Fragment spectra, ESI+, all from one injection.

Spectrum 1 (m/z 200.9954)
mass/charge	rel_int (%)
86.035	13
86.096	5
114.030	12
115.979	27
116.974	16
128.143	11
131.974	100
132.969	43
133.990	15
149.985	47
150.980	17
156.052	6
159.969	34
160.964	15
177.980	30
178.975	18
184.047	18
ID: Likely inorganic or metal-containing ion. RT 3.2 min.

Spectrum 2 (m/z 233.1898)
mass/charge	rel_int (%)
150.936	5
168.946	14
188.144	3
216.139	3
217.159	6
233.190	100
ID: Tentative composition C16H25O+. A better scan would help confirm this. RT 3.2 min.

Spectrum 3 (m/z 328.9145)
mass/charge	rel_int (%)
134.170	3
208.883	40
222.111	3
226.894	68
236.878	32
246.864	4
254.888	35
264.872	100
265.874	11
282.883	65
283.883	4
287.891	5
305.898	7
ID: Likely inorganic or metal-containing ion. RT 3.3 min.

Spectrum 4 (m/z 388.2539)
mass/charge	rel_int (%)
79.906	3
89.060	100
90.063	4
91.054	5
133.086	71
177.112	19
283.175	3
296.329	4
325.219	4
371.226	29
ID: [M+NH4]+ of C16H34O9, probably Octaethylene glycol, OCCOCCOCCOCCOCCOCCOCCOCCO. RT 3.3 min.
Ranked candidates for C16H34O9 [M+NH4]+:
- Octaethylene glycol, OCCOCCOCCOCCOCCOCCOCCOCCO, p=0.70
- other, p=0.30
Peaks:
- 89.060 = C4H9O2+
- 91.054 = C7H7+
- 133.086 = C6H13O3+
- 177.112 = C8H17O4+
- 371.226 = C16H35O9+ (NH3 lost)

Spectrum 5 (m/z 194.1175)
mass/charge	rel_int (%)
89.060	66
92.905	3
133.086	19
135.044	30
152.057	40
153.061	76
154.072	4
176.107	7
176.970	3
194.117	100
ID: The ion is C11H16NO2+. RT 3.2 min.

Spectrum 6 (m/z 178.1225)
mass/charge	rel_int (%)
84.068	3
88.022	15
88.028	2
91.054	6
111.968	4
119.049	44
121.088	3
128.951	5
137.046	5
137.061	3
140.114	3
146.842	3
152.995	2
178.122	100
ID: The ion is C11H16NO+. A better scan would help confirm this. RT 3.2 min.
Ranked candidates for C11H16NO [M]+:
- trimethyl(phenacyl)azanium, C[N+](C)(C)CC(=O)c1ccccc1, p=0.47
- other, p=0.53
Peaks:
- 91.054 = C7H7+ (C4H9NO lost)
- 119.049 = C8H7O+ (C3H9N lost)
- 178.122 = C11H16NO+ (precursor)

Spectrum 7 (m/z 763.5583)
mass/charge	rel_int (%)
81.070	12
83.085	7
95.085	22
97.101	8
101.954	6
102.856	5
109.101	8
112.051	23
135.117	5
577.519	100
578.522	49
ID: Low-mass fragments fit 135.117 C10H15+, 112.051 C4H6N3O+, 109.101 C8H13+, 97.101 C7H13+, 95.085 C7H11+, 83.085 C6H11+, 81.070 C6H9+. No formula scored well. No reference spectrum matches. RT 3.3 min.

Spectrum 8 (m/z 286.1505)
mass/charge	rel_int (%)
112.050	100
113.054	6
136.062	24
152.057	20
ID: Low-mass fragments fit 136.062 C5H6N5+, 112.050 C4H6N3O+. Commonly read as 136.062 (protonated adenine), though other structures fit. Tentative formulas, best first: C11H20N5O4+ 0.44. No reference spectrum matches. RT 3.3 min.

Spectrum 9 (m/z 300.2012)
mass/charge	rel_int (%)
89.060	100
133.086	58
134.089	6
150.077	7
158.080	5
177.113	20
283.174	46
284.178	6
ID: [M+NH4]+ of C12H26O7, probably Hexaethylene glycol, OCCOCCOCCOCCOCCOCCO. Likely class: Organooxygen compounds. RT 3.2 min.
Ranked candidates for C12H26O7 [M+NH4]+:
- Hexaethylene glycol, OCCOCCOCCOCCOCCOCCO, p=0.72
- other, p=0.28
Peaks:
- 89.060 = C4H9O2+
- 133.086 = C6H13O3+
- 158.080 = C7H12NO3+
- 283.174 = C12H27O7+ (NH3 lost)

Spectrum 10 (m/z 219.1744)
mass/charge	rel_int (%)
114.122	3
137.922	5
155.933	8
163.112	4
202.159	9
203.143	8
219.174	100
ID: The ion is C15H23O+. A better scan would help confirm this. RT 3.3 min.

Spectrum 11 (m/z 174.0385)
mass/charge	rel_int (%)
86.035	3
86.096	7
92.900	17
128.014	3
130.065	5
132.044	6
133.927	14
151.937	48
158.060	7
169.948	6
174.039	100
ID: Likely inorganic or metal-containing ion. A better scan would help confirm this. RT 3.1 min.

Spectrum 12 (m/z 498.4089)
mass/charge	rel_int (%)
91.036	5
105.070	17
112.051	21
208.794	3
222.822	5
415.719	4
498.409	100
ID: Low-mass fragments fit 112.051 C4H6N3O+, 105.070 C8H9+. No formula scored well. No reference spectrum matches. RT 3.2 min.

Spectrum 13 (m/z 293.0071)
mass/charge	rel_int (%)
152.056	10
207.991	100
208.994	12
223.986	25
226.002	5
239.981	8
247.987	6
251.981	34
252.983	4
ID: Tentative formulas, best first: C8H9N2O8S+ 0.56. If right, neutral C8H8N2O8S, [M+H]+. If C8H9N2O8S+: fragment formulas: 251.981 C6H6NO8S+, 247.987 C7H6NO7S+, 239.981 C5H6NO8S+, 226.002 C5H8NO7S+, 223.986 C5H6NO7S+, 207.991 C5H6NO6S+. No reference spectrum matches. RT 3.1 min.

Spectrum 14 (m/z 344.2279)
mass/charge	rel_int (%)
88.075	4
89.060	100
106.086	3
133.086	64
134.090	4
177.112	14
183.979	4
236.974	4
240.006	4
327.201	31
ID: Tentatively heptaethylene glycol, OCCOCCOCCOCCOCCOCCOCCO (C14H30O8, [M+NH4]+). Likely class: Organooxygen compounds. RT 3.2 min.
Ranked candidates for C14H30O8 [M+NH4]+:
- heptaethylene glycol, OCCOCCOCCOCCOCCOCCOCCO, p=0.66
- other, p=0.34
Peaks:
- 89.060 = C4H9O2+
- 133.086 = C6H13O3+
- 177.112 = C8H17O4+
- 327.201 = C14H31O8+ (NH3 lost)

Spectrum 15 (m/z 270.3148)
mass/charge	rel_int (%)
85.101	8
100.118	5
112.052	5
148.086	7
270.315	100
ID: Tentative composition C18H40N+. RT 3.2 min.

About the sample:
Species: Homo sapiens
MS platform: Q Exactive
This injection: clinical group: cystic fibrosis; method: HILIC positive DDA Q Exactive; extract: methanol, then water/methanol 4:1; treatment: tobramycin; material: sputum
Data set: HILIC LC-MS/MS of sputum from CF patients treated with tobramycin
Repository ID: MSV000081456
